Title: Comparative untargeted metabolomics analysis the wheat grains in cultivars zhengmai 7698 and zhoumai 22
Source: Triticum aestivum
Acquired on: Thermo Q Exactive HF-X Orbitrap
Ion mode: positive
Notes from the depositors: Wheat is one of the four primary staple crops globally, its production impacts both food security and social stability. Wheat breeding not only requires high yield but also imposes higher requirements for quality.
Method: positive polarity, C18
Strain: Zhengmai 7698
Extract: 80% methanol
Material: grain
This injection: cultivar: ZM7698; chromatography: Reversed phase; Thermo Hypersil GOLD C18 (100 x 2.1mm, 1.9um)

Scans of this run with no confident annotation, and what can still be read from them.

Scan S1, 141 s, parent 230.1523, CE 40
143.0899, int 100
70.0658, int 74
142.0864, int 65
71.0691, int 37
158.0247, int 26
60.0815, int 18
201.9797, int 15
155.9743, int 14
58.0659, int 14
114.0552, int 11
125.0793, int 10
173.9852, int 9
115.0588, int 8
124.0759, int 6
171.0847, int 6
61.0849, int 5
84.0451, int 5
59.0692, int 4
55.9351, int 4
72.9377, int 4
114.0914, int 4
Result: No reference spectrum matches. No formula scored well. Fragments with one fitting formula: 124.0759 C7H10NO+, 84.0451 C4H6NO+, 70.0658 C4H8N+, 60.0815 C3H10N+, 58.0659 C3H8N+. Often a marker: 70.0658 (proline immonium); isomers are possible. The spectrum may be mixed.

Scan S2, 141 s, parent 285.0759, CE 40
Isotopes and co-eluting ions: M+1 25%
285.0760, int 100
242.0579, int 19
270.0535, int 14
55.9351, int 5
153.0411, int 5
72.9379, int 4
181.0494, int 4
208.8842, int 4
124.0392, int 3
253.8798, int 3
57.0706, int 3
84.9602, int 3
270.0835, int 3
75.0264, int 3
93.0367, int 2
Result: Tentatively Acacetin, COc1ccc(-c2cc(=O)c3c(O)cc(O)cc3o2)cc1 or a related isomer (C16H12O5, [M+H]+).

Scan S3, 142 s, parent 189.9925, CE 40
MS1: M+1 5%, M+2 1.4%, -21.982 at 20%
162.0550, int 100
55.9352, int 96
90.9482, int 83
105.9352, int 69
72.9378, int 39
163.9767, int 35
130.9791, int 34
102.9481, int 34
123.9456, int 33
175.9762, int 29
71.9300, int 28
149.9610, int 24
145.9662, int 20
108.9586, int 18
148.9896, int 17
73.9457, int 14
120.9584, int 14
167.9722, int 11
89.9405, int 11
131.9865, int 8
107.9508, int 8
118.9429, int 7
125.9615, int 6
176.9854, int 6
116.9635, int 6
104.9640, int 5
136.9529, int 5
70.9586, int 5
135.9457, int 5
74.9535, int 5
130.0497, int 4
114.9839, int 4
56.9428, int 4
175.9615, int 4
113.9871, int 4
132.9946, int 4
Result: Likely inorganic or metal-containing ion. (p = 0.80)

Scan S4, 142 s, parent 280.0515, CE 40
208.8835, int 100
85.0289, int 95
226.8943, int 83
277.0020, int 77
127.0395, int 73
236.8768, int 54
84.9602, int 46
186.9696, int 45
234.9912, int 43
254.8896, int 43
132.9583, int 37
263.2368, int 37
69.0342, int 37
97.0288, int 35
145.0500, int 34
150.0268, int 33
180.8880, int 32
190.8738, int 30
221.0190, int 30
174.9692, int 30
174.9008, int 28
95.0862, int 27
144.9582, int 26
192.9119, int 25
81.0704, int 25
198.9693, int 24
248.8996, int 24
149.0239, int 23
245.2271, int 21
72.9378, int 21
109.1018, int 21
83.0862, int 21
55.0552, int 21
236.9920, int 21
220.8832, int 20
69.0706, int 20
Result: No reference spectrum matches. No formula scored well. Fragments with one fitting formula: 69.0706 C5H9+, 69.0342 C4H5O+. The spectrum may be mixed.

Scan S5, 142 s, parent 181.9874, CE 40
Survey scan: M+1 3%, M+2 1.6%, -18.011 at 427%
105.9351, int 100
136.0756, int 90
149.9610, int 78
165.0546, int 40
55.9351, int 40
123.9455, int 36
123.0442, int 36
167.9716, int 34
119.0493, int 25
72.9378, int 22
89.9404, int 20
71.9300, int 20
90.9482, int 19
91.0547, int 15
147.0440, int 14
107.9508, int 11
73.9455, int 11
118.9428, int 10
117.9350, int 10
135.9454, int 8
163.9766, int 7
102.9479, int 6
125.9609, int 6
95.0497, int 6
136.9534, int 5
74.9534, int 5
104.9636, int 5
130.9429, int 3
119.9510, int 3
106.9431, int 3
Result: Likely inorganic or metal-containing ion. (p = 0.80)

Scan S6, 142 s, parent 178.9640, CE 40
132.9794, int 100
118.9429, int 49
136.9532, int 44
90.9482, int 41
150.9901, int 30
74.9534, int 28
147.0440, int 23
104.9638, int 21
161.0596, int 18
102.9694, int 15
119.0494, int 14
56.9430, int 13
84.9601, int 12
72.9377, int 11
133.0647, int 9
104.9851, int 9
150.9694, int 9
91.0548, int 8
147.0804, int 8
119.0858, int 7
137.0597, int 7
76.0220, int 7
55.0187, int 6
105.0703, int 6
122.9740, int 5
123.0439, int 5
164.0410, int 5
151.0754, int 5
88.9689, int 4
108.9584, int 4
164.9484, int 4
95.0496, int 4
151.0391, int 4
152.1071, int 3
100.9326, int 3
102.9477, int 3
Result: Likely inorganic or metal-containing ion. (p = 0.80) The spectrum may be mixed.

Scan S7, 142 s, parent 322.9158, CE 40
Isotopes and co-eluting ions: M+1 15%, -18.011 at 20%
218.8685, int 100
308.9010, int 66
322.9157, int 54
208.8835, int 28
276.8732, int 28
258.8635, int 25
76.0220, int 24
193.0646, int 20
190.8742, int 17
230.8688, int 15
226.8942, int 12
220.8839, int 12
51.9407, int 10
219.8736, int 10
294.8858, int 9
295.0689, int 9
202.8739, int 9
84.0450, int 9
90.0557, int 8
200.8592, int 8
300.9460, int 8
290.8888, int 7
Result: Likely inorganic or metal-containing ion. (p = 0.80)

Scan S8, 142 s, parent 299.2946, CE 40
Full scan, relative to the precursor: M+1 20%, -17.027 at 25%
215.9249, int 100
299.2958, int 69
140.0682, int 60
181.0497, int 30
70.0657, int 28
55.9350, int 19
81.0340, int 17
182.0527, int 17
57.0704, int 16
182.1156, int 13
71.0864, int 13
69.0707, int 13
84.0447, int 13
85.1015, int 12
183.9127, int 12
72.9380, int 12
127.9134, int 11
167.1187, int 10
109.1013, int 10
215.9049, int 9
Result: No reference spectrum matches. No formula scored well. Fragments with one fitting formula: 85.1015 C6H13+, 84.0447 C4H6NO+, 81.0340 C5H5O+, 71.0864 C5H11+, 70.0657 C4H8N+, 69.0707 C5H9+, 57.0704 C4H9+. Often a marker: 70.0657 (proline immonium); isomers are possible.

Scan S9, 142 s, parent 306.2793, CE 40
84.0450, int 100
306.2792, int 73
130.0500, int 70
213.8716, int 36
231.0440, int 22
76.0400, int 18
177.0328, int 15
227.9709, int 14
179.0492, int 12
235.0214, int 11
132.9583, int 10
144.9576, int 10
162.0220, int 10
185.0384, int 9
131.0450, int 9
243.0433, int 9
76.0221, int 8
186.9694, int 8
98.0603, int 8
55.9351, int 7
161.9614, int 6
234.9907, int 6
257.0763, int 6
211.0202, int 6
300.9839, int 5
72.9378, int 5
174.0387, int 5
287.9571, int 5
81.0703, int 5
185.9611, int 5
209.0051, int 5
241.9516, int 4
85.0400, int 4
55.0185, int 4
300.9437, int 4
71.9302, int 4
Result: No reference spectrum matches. No formula scored well. Fragments with one fitting formula: 98.0603 C5H8NO+, 84.0450 C4H6NO+, 76.0400 C2H6NO2+. Often a marker: 84.0450 (glutamate or glutamine fragment); isomers are possible. The spectrum may be mixed.

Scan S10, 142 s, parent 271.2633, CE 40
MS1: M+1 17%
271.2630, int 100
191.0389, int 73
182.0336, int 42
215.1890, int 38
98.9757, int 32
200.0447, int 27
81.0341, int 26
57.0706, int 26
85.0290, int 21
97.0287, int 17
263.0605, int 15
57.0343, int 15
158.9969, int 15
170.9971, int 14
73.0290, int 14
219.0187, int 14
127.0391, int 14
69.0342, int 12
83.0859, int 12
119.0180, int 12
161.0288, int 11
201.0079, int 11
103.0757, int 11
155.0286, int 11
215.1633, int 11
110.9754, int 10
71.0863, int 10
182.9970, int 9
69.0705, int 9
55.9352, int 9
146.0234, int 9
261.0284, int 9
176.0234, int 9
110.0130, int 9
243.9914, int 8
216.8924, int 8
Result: Tentative composition C17H35O2+. This scan alone may not settle the call. Much of the strong signal is not assigned to this ion.

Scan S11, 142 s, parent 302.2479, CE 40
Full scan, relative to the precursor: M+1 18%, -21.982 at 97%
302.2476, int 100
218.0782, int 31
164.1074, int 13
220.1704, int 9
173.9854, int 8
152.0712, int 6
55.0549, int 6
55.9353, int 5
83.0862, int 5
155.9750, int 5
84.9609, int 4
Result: Tentative composition C20H32NO+. This scan alone may not settle the call.

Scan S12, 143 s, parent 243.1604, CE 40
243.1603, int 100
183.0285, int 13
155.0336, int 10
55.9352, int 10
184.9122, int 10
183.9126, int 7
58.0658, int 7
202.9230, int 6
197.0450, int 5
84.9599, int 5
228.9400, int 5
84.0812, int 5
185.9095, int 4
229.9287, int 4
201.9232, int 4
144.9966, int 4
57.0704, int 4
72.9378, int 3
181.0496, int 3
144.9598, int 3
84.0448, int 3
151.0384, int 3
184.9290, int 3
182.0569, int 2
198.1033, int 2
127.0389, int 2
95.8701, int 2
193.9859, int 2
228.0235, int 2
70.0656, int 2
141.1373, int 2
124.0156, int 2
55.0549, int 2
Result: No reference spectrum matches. No formula scored well. Fragments with one fitting formula: 84.0812 C5H10N+, 70.0656 C4H8N+, 58.0658 C3H8N+, 57.0704 C4H9+, 55.0549 C4H7+. Often a marker: 84.0812 (lysine or pipecolate immonium), 70.0656 (proline immonium); isomers are possible. The spectrum may be mixed.

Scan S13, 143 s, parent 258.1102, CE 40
104.1073, int 100 = C5H14NO+
258.1100, int 35 = C8H21NO6P+ (precursor)
129.1018, int 32
141.0711, int 26
84.0811, int 25 = C5H10N+
216.9519, int 21
202.9118, int 20
124.9995, int 19 = C2H6O4P+
55.9350, int 19
140.0679, int 18
86.0968, int 18 = C5H12N+
84.0447, int 15 = C4H6NO+
184.0746, int 14 = C5H15NO4P+
72.9376, int 13
98.9751, int 13
218.8686, int 11
183.9124, int 9
243.9668, int 8
208.8820, int 8
203.8825, int 8
216.8918, int 7
167.1428, int 6
130.0505, int 6 = C5H8NO3+
73.0998, int 6
131.0181, int 6
121.8393, int 6
Result: Tentative composition C8H21NO6P+. (p = 0.89) The spectrum may be mixed.

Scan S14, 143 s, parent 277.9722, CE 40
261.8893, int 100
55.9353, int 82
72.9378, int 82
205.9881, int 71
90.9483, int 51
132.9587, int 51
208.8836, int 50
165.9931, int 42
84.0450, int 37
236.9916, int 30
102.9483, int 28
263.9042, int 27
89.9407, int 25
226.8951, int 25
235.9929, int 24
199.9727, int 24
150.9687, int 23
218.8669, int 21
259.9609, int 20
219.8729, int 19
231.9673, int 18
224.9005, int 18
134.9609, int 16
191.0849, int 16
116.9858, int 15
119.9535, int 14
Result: Likely inorganic or metal-containing ion. (p = 0.80)

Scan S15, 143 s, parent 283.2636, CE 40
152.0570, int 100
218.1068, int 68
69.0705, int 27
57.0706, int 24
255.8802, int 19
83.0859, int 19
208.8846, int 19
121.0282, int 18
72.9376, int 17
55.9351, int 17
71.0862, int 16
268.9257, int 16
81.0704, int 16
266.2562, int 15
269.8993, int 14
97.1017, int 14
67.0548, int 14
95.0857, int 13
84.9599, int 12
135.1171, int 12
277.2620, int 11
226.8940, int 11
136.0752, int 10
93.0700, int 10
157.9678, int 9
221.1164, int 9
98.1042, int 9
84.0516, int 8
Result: Tentative composition C18H35O2+. This scan alone may not settle the call. The spectrum may be mixed.

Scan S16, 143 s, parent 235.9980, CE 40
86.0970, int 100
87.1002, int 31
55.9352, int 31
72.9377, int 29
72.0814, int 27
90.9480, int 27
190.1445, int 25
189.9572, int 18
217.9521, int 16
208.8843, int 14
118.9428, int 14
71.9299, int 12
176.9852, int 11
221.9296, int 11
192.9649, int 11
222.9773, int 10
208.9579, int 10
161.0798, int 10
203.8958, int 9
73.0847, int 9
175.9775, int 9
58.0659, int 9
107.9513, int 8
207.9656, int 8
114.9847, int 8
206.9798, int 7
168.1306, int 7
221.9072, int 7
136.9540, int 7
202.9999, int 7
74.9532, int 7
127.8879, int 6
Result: Likely inorganic or metal-containing ion. (p = 0.80) The spectrum may be mixed.
